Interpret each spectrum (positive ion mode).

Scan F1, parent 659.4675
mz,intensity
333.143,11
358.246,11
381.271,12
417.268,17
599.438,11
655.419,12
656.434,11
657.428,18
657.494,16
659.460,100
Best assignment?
Ion formula probably C36H64N2NaO7+. This scan alone may not settle the call. (p = 0.61). tR 678 s.
Peaks: 599.438 C34H60N2NaO5+ (C2H4O2 lost); 659.460 C36H64N2NaO7+ precursor

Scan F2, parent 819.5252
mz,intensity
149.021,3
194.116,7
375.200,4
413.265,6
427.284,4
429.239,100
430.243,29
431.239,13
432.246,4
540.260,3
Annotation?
Ion formula probably C44H76NaO12+. This scan alone may not settle the call. (p = 0.73). tR 683 s.

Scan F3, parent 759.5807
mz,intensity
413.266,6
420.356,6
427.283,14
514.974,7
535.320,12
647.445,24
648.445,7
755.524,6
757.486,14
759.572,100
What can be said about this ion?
Ion formula probably C44H80NaO8+. This scan alone may not settle the call. (p = 0.75). tR 690 s.
Peaks: 427.283 C25H40NaO4+; 535.320 C28H48NaO8+; 647.445 C36H64NaO8+; 759.572 C44H80NaO8+ precursor
Candidates for C22H40O4 [2M+Na]+, with the chance of each: dioctyl hex-3-enedioate, CCCCCCCCOC(=O)CC=CCC(=O)OCCCCCCCC (0.07); dioctyl (Z)-2,3-dimethylbut-2-enedioate, CCCCCCCCOC(=O)C(C)=C(C)C(=O)OCCCCCCCC (0.03); something else (0.90)

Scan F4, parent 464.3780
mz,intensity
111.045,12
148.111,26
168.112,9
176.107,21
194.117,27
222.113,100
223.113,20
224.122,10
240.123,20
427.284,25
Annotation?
Ion formula probably C28H50NO4+. This scan alone may not settle the call. (p = 0.82). tR 692 s.
Peaks: 111.045 C6H7O2+; 148.111 C10H14N+; 176.107 C11H14NO+; 194.117 C11H16NO2+; 222.113 C12H16NO3+; 223.113 C16H15O+; 240.123 C12H18NO4+

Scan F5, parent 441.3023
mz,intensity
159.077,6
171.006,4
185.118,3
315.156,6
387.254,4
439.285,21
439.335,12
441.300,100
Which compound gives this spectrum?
Composition C26H42NaO4+; not identified further. This ion alone may not settle the call. tR 696 s.

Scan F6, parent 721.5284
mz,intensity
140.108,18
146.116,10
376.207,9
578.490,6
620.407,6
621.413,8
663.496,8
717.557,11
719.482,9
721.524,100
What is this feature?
Ion formula probably C40H74NaO9+. This ion alone may not settle the call. tR 701 s.

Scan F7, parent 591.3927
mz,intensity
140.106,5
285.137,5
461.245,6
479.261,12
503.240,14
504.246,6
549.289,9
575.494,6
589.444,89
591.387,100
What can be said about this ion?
Ion formula probably C32H56NaO8+. This scan alone may not settle the call. tR 705 s.

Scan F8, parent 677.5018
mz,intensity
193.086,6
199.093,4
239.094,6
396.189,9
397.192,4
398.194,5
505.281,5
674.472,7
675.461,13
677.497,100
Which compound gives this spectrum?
Ion formula probably C38H70NaO8+. This ion alone may not settle the call. tR 705 s.

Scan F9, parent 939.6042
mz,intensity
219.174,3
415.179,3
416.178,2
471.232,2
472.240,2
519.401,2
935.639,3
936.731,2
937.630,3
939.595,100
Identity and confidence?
Ion C56H84NaO10+, likely [M+Na]+ of C56H84O10; structure open. This scan alone may not settle the call. (p = 0.75). tR 712 s.
Peaks: 415.179 C23H27O7+; 939.595 C56H84NaO10+ precursor
Candidates for C56H84O10 [M+Na]+, with the chance of each: CC(C)(C)c1cc(CCC(=O)OCC(CO)(COC(=O)CCc2cc(C(C)(C)C)c(O)c(C(C)(C)C)c2)COC(=O)CCc2cc(C(C)(C)C)c(O)c(C(C)(C)C)c2)cc(C(C)(C)C)c1O (0.31); COCC(COC(=O)CCc1cc(C(C)C)c(O)c(C(C)(C)C)c1)(COC(=O)CCc1cc(C(C)(C)C)c(O)c(C(C)(C)C)c1)COC(=O)CCc1cc(C(C)(C)C)c(O)c(C(C)(C)C)c1 (0.05); something else (0.64)

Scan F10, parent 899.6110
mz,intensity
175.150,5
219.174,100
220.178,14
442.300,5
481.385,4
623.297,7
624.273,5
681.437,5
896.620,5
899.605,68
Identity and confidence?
Ion formula probably C56H83O9+. (p = 0.67). tR 712 s.
Peaks: 175.150 C13H19+; 219.174 C15H23O+; 681.437 C41H61O8+; 899.605 C56H83O9+ precursor
Candidates for C56H84O10 [M+H-H2O]+, with the chance of each: CC(C)(C)c1cc(CCC(=O)OCC(CO)(COC(=O)CCc2cc(C(C)(C)C)c(O)c(C(C)(C)C)c2)COC(=O)CCc2cc(C(C)(C)C)c(O)c(C(C)(C)C)c2)cc(C(C)(C)C)c1O (0.32); something else (0.68)

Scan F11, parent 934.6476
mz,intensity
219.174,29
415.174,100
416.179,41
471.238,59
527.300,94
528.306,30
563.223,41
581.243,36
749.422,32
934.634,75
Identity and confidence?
Ion formula probably C56H88NO10+. This ion alone may not settle the call. (p = 0.77). tR 712 s.
Peaks: 219.174 C15H23O+; 471.238 C27H35O7+; 527.300 C31H43O7+; 581.243 C32H37O10+; 749.422 C44H61O10+; 934.634 C56H88NO10+ precursor

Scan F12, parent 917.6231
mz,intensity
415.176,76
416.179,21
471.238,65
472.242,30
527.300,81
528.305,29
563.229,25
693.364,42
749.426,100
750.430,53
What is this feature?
[M+H]+ of C56H84O10; best candidate, uncertain: CC(C)(C)c1cc(CCC(=O)OCC(CO)(COC(=O)CCc2cc(C(C)(C)C)c(O)c(C(C)(C)C)c2)COC(=O)CCc2cc(C(C)(C)C)c(O)c(C(C)(C)C)c2)cc(C(C)(C)C)c1O. (p = 0.66). tR 713 s.
Peaks: 415.176 C23H27O7+; 471.238 C27H35O7+; 527.300 C31H43O7+; 563.229 C32H35O9+; 693.364 C40H53O10+; 749.426 C44H61O10+
Candidates for C56H84O10 [M+H]+, with the chance of each: CC(C)(C)c1cc(CCC(=O)OCC(CO)(COC(=O)CCc2cc(C(C)(C)C)c(O)c(C(C)(C)C)c2)COC(=O)CCc2cc(C(C)(C)C)c(O)c(C(C)(C)C)c2)cc(C(C)(C)C)c1O (0.66); something else (0.34)

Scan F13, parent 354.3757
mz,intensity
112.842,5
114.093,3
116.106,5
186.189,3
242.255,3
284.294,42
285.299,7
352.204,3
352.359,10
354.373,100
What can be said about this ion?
Ion C23H48NO+, likely [M+H]+ of C23H47NO; structure open. (p = 0.72). tR 715 s.
Peaks: 114.093 C6H12NO+; 116.106 C6H14NO+; 284.294 C18H38NO+ (C5H10 lost); 354.373 C23H48NO+ precursor
Candidates for C23H47NO [M+H]+, with the chance of each: amylamine-C18:0, CCCCCCCCCCCCCCCCCC(=O)NCCCCC (0.12); N-(3-methylbutyl)octadecanamide, CCCCCCCCCCCCCCCCCC(=O)NCCC(C)C (0.06); something else (0.82)

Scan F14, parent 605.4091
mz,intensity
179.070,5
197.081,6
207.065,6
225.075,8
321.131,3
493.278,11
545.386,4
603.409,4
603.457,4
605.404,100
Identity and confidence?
Ion formula probably C33H58NaO8+. This scan alone may not settle the call. (p = 0.65). tR 718 s.
Peaks: 197.081 C10H13O4+; 493.278 C25H42NaO8+; 605.404 C33H58NaO8+ precursor

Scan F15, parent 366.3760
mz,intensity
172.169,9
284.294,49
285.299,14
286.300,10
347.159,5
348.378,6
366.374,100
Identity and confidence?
Ion C24H48NO+, likely [M+H]+ of C24H47NO; structure open. (p = 0.80). tR 725 s.
Peaks: 172.169 C10H22NO+; 284.294 C18H38NO+ (C6H10 lost); 366.374 C24H48NO+ precursor
Candidates for C24H47NO [M+H]+, with the chance of each: N-cyclohexyloctadecanamide, CCCCCCCCCCCCCCCCCC(=O)NC1CCCCC1 (0.48); something else (0.52)

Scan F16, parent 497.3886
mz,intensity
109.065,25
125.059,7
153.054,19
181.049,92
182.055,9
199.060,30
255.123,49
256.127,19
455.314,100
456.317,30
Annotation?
Ion formula probably C29H53O6+. This scan alone may not settle the call. (p = 0.70). tR 731 s.
Peaks: 109.065 C7H9O+; 125.059 C7H9O2+; 153.054 C8H9O3+; 181.049 C9H9O4+; 199.060 C9H11O5+; 255.123 C13H19O5+

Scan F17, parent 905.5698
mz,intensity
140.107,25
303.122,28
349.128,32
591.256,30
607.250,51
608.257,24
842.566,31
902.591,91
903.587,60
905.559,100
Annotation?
Ion formula probably C55H75N4O7+. What was isolated is the M+2 isotope of that ion. (p = 0.61). tR 749 s.

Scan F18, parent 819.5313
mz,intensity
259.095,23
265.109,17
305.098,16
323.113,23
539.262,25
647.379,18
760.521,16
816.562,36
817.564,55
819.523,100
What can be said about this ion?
Ion formula probably C44H76NaO12+. This scan alone may not settle the call. (p = 0.73). tR 751 s.
Peaks: 265.109 C14H17O5+; 647.379 C34H56NaO10+; 819.523 C44H76NaO12+ precursor

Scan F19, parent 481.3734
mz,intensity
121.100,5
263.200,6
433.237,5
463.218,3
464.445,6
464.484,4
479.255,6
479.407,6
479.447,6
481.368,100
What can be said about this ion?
Ion formula probably C27H54NaO3S+. This ion alone may not settle the call. tR 758 s.

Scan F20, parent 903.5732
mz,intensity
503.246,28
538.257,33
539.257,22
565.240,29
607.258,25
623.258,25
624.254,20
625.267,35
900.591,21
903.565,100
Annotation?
[M+H]+ of C55H74N4O7; a weak lead is C=Cc1c(C)c2cc3nc(c4c5nc(cc6[nH]c(cc1[nH]2)c(C)c6CC)C(C)=C5C(=O)OC4(O)C(=O)OC)C(CCC(=O)OCC=C(C)CCCC(C)CCCC(C)CCCC(C)C)C3C or something close to it. This scan alone may not settle the call. (p = 0.55). tR 760 s.
Peaks: 607.258 C35H35N4O6+; 623.258 C35H35N4O7+; 625.267 C35H37N4O7+; 903.565 C55H75N4O7+ precursor
Candidates for C55H74N4O7 [M+H]+, with the chance of each: C=Cc1c(C)c2cc3nc(c4c5nc(cc6[nH]c(cc1[nH]2)c(C)c6CC)C(C)=C5C(=O)OC4(O)C(=O)OC)C(CCC(=O)OCC=C(C)CCCC(C)CCCC(C)CCCC(C)C)C3C (0.55); something else (0.45)

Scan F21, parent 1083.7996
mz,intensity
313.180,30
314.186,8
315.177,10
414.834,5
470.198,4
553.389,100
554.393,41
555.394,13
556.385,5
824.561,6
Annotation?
Composition C60H116NaO10S2+; not identified further. This ion alone may not settle the call. Much of the strong signal is not assigned to this ion. tR 761 s.

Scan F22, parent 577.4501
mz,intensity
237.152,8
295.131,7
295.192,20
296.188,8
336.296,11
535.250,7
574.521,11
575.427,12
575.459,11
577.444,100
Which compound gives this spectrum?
Ion formula probably C35H61O6+. This scan alone may not settle the call. tR 778 s.

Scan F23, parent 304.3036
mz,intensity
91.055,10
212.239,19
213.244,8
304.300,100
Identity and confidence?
Ion formula probably C21H38N+. (p = 0.79). tR 790 s.
Peaks: 91.055 C7H7+; 212.239 C14H30N+ (C7H8 lost); 304.300 C21H38N+ precursor

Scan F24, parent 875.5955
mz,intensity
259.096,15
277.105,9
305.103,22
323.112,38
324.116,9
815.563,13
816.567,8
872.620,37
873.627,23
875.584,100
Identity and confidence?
Ion formula probably C48H84NaO12+. (p = 0.57). tR 808 s.
Peaks: 305.103 C16H17O6+; 815.563 C46H80NaO10+ (C2H4O2 lost); 875.584 C48H84NaO12+ precursor

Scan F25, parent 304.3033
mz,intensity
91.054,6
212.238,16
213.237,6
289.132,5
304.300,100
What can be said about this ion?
Ion formula probably C21H38N+. This scan alone may not settle the call. (p = 0.79). tR 822 s.
Peaks: 91.054 C7H7+; 212.238 C14H30N+ (C7H8 lost); 304.300 C21H38N+ precursor

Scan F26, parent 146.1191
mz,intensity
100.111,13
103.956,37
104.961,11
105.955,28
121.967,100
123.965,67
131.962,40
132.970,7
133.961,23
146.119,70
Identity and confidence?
Likely inorganic or metal-containing ion. (p = 0.80). tR 828 s.

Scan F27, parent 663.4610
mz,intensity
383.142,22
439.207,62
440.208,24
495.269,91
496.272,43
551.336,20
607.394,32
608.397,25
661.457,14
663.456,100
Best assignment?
[M+H]+ of C42H63O4P, probably Tris(2,4-di-tert-butylphenyl)phosphate, CC(C)(C)c1ccc(OP(=O)(Oc2ccc(C(C)(C)C)cc2C(C)(C)C)Oc2ccc(C(C)(C)C)cc2C(C)(C)C)c(C(C)(C)C)c1. Class: Organic phosphoric acids and derivatives. (p = 0.79). tR 841 s.
Peaks: 383.142 C22H24O4P+; 439.207 C26H32O4P+; 495.269 C30H40O4P+; 607.394 C38H56O4P+ (C4H8 lost); 663.456 C42H64O4P+ precursor
Candidates for C42H63O4P [M+H]+, with the chance of each: Tris(2,4-di-tert-butylphenyl)phosphate, CC(C)(C)c1ccc(OP(=O)(Oc2ccc(C(C)(C)C)cc2C(C)(C)C)Oc2ccc(C(C)(C)C)cc2C(C)(C)C)c(C(C)(C)C)c1 (0.79); something else (0.21)

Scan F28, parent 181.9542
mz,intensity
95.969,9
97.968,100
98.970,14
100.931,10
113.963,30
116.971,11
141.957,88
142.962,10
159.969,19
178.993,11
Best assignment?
Likely inorganic or metal-containing ion. (p = 0.80). tR 867 s.

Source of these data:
Sample origin: Cyanobacteria
MS platform: maXis
Preparation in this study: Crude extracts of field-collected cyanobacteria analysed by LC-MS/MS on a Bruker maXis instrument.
This injection: material: field-collected marine cyanobacteria crude extract; method: maXis LC-MS/MS
Project: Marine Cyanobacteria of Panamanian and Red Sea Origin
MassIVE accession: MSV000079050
